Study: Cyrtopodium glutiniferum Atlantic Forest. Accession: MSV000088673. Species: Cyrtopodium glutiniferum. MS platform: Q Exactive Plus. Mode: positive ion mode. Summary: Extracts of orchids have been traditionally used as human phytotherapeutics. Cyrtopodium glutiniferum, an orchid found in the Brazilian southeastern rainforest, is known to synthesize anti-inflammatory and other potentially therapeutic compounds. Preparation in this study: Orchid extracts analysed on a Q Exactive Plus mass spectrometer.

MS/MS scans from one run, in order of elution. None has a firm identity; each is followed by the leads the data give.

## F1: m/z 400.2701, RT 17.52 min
++++ above 60% of base peak: 106.051 [C3H8NO3+] | +++ 25-60%: 60.045 [C2H6NO+], 81.071 [C6H9+], 382.259, 400.271 [C21H38NO6+ precursor] | ++ 5-25%: 69.071 [C5H9+], 73.029 [C3H5O2+], 88.040 [C3H6NO2+], 93.071 [C7H9+], 95.086 [C7H11+], 121.102 [C9H13+], 135.117 [C10H15+], 364.249 [C21H34NO4+ (2 H2O lost)], 383.264
Annotation: Likely formula C21H37NO6 ([M+H]+, ion C21H38NO6+). Estimated probability 0.82.

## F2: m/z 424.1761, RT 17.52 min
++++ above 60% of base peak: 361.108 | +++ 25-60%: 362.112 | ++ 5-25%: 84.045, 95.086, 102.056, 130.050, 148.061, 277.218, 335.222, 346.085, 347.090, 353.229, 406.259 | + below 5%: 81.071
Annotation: Tentative formulas, best first: C24H26NO6+ 0.71. If right, neutral C24H25NO6, [M+H]+. If C24H26NO6+: peaks explained: 361.108 C22H17O5+, 148.061 C5H10NO4+, 130.050 C5H8NO3+, 102.056 C4H8NO2+, 95.086 C7H11+, 84.045 C4H6NO+.

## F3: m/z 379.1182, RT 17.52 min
++++ above 60% of base peak: 361.108 [C22H17O5+ (H2O lost)] | +++ 25-60%: 346.085 [C21H14O5+•], 362.111 | ++ 5-25%: 275.202, 318.089, 347.087 | + below 5%: 60.045, 106.051, 151.039 [C8H7O3+], 247.206, 290.094, 302.091, 317.082 [C20H13O4+ (C2H6O2 lost)], 362.230
Annotation: Likely formula C22H18O6 ([M+H]+, ion C22H19O6+). Estimated probability 0.77.

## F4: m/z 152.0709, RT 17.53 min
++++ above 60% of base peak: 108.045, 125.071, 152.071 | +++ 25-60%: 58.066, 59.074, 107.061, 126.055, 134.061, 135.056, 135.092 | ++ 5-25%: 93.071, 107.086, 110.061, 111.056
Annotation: Ion formula C8H10NO2+; adduct and structure open.

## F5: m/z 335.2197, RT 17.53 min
++++ above 60% of base peak: 335.220 [C18H32NaO4+ precursor] | + below 5%: 91.055 [C7H7+], 96.923, 105.070 [C8H9+], 107.086 [C8H11+], 116.997, 121.101 [C9H13+], 254.108, 317.210 [C18H30NaO3+ (H2O lost)], 318.245
Annotation: Ion formula probably C18H32NaO4+. A better scan would help confirm this. Estimated probability 0.84.

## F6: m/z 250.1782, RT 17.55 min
++++ above 60% of base peak: 98.985, 250.178 [C13H25NNaO2+ precursor] | +++ 25-60%: 67.055 [C5H7+ (C8H18NNaO2 lost)], 81.071 [C6H9+ (C7H16NNaO2 lost)], 95.086 [C7H11+ (C6H14NNaO2 lost)], 109.102 [C8H13+ (C5H12NNaO2 lost)], 215.082, 233.093 | ++ 5-25%: 93.071 [C7H9+ (C6H16NNaO2 lost)], 121.102 [C9H13+ (C4H12NNaO2 lost)], 123.118 [C9H15+ (C4H10NNaO2 lost)], 173.072, 187.087, 215.180
Annotation: Ion formula probably C13H25NNaO2+. This ion alone may not settle the call. Estimated probability 0.86.

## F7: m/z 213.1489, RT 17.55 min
++++ above 60% of base peak: 71.086 [C5H11+ (C7H10O3 lost)], 88.076, 99.081 [C6H11O+ (C6H10O2 lost)] | +++ 25-60%: 79.055 [C6H7+ (C6H14O3 lost)], 81.071 [C6H9+ (C6H12O3 lost)], 93.071 [C7H9+ (C5H12O3 lost)], 149.133 [C11H17+ (CH2O2 + H2O lost)], 195.138 [C12H19O2+ (H2O lost)] | ++ 5-25%: 67.055 [C5H7+ (C7H14O3 lost)], 95.086 [C7H11+ (C5H10O3 lost)], 107.087 [C8H11+ (C4H10O3 lost)], 149.941, 167.144 [C11H19O+ (CH2O2 lost)], 196.099
Annotation: Likely formula C12H20O3 ([M+H]+, ion C12H21O3+). Estimated probability 0.88.

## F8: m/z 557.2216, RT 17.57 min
++++ above 60% of base peak: 557.222 [C24H38NaO13+ precursor] | +++ 25-60%: 281.100 [C12H18NaO6+] | ++ 5-25%: 195.063 [C8H12NaO4+], 213.074 [C8H14NaO5+], 282.104, 299.111 [C12H20NaO7+], 367.137 [C16H24NaO8+ (C8H14O5 lost)], 385.148 [C16H26NaO9+ (C8H12O4 lost)] | + below 5%: 196.067, 300.113, 368.140, 453.176 [C20H30NaO10+ (C4H8O3 lost)], 471.185 [C20H32NaO11+ (C4H6O2 lost)], 472.187
Annotation: [M+Na]+ of C24H38O13, probably CC(O)CC(=O)OC(C)CC(=O)OC(C)CC(=O)OC(C)CC(=O)OC(C)CC(=O)OC(C)CC(=O)O. Class: Carboxylic acids and derivatives. Estimated probability 0.79.
Candidates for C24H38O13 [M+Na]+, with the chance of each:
CC(O)CC(=O)OC(C)CC(=O)OC(C)CC(=O)OC(C)CC(=O)OC(C)CC(=O)OC(C)CC(=O)O (0.79)
none of these (0.21)
